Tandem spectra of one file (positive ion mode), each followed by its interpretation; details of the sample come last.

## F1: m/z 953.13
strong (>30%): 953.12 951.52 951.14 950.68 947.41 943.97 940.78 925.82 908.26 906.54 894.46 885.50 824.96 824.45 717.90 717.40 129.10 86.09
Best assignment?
Likely multiply charged ion. This ion alone may not settle the call. (p = 0.90) The spectrum may be mixed. RT 459 s. CE 15.

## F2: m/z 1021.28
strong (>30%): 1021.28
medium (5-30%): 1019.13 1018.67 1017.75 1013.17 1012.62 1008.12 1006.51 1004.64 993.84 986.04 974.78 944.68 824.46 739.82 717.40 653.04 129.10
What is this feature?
Likely multiply charged ion. This ion alone may not settle the call. (p = 0.90) The spectrum may be mixed. RT 461 s. CE 15.

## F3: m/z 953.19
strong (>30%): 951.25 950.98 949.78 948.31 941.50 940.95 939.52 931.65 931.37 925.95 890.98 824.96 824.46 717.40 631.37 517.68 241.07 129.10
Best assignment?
Likely multiply charged ion. This ion alone may not settle the call. (p = 0.90) The spectrum may be mixed. RT 452 s. CE 15.

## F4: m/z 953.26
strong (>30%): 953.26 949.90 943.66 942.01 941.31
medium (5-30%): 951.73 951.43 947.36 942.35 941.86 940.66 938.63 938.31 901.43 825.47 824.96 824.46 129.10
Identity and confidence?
Likely multiply charged ion. This ion alone may not settle the call. (p = 0.90) The spectrum may be mixed. RT 461 s. CE 15.

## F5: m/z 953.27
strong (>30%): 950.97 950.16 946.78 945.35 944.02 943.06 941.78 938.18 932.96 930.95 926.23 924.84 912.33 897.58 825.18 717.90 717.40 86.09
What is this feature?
Likely multiply charged ion. This ion alone may not settle the call. (p = 0.90) The spectrum may be mixed. RT 462 s. CE 15.

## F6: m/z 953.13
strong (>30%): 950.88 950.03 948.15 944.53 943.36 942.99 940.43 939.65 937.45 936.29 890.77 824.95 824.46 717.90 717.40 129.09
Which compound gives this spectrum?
Likely multiply charged ion. This ion alone may not settle the call. (p = 0.90) The spectrum may be mixed. RT 457 s. CE 15.

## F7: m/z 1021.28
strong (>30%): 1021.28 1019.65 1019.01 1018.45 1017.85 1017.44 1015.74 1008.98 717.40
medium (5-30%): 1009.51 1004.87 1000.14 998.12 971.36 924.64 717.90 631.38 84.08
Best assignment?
Likely multiply charged ion. This ion alone may not settle the call. (p = 0.90) The spectrum may be mixed. RT 453 s. CE 15.

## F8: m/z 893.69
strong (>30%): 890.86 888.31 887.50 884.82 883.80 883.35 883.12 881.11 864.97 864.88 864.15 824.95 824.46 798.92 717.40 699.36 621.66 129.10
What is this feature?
Likely multiply charged ion. This ion alone may not settle the call. (p = 0.90) The spectrum may be mixed. RT 463 s. CE 15.

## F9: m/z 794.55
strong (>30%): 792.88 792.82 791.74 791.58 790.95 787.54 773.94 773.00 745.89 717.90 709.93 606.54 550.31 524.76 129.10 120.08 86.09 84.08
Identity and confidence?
Likely multiply charged ion. This ion alone may not settle the call. (p = 0.90) The spectrum may be mixed. RT 460 s. CE 15.

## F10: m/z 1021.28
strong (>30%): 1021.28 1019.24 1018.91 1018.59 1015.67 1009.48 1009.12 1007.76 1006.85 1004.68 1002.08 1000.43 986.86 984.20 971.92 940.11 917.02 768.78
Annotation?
Likely multiply charged ion. This ion alone may not settle the call. (p = 0.90) The spectrum may be mixed. RT 453 s. CE 15.

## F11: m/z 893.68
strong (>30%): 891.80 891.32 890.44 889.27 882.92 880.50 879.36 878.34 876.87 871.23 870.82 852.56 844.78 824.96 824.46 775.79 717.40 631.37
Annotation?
Likely multiply charged ion. This ion alone may not settle the call. (p = 0.90) The spectrum may be mixed. RT 453 s. CE 15.

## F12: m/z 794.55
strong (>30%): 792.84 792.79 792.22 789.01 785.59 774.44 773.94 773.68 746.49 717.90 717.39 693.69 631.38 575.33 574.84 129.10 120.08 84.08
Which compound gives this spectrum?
Likely multiply charged ion. This ion alone may not settle the call. (p = 0.90) The spectrum may be mixed. RT 456 s. CE 15.

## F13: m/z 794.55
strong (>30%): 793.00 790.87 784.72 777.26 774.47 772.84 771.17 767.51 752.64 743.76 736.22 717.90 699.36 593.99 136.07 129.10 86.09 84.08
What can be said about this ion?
Likely multiply charged ion. This ion alone may not settle the call. (p = 0.90) The spectrum may be mixed. RT 461 s. CE 15.

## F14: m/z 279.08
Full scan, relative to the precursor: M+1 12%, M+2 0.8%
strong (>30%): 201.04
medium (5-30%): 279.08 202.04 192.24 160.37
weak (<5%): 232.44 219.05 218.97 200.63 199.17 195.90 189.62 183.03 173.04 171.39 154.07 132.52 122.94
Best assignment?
Tentative composition C13H15N2O3S+. The call may need more than this one scan. RT 272 s. CE 15.

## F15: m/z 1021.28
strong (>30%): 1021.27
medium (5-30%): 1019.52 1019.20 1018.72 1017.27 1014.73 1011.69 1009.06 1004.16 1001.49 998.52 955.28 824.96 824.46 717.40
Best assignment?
Likely multiply charged ion. This ion alone may not settle the call. (p = 0.90) The spectrum may be mixed. RT 457 s. CE 15.

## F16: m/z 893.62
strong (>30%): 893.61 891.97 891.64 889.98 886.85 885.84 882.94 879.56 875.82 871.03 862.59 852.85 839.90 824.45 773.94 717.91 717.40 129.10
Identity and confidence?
Likely multiply charged ion. This ion alone may not settle the call. (p = 0.90) The spectrum may be mixed. RT 456 s. CE 15.

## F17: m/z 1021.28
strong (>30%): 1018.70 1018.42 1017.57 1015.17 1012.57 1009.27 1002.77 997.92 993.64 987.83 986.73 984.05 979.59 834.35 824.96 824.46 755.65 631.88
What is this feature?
Likely multiply charged ion. This ion alone may not settle the call. (p = 0.90) The spectrum may be mixed. RT 460 s. CE 15.

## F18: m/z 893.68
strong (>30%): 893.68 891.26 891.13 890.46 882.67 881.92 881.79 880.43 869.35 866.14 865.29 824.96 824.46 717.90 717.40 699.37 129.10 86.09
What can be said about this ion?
Likely multiply charged ion. This ion alone may not settle the call. (p = 0.90) The spectrum may be mixed. RT 458 s. CE 15.

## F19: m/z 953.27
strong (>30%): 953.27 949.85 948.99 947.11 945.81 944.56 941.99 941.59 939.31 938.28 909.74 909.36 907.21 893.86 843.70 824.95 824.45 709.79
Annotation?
Likely multiply charged ion. This ion alone may not settle the call. (p = 0.90) The spectrum may be mixed. RT 463 s. CE 15.

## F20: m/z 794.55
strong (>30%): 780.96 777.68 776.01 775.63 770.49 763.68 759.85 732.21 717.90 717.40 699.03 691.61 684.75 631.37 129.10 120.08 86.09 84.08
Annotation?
Likely multiply charged ion. This ion alone may not settle the call. (p = 0.90) The spectrum may be mixed. RT 464 s. CE 15.

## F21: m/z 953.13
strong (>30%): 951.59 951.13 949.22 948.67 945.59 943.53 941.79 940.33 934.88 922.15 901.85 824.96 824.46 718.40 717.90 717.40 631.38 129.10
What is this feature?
Likely multiply charged ion. This ion alone may not settle the call. (p = 0.90) The spectrum may be mixed. RT 456 s. CE 15.

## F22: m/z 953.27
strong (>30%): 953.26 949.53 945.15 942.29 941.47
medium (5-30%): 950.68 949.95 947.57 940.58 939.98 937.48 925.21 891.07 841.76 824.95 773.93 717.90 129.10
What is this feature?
Likely multiply charged ion. This ion alone may not settle the call. (p = 0.90) The spectrum may be mixed. RT 465 s. CE 15.

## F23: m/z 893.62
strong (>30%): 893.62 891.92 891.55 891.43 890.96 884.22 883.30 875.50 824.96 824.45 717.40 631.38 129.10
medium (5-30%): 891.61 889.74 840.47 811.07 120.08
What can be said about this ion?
Likely multiply charged ion. This ion alone may not settle the call. (p = 0.90) The spectrum may be mixed. RT 455 s. CE 15.

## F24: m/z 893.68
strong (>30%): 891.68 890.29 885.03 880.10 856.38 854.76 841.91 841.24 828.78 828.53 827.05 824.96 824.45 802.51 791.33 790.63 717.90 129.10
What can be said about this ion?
Likely multiply charged ion. This ion alone may not settle the call. (p = 0.90) The spectrum may be mixed. RT 452 s. CE 15.

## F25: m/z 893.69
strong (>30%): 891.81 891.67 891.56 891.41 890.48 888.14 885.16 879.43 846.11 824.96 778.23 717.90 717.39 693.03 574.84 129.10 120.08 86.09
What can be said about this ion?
Likely multiply charged ion. This ion alone may not settle the call. (p = 0.90) The spectrum may be mixed. RT 462 s. CE 15.

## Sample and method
MS platform: Waters SYNAPT G2-S
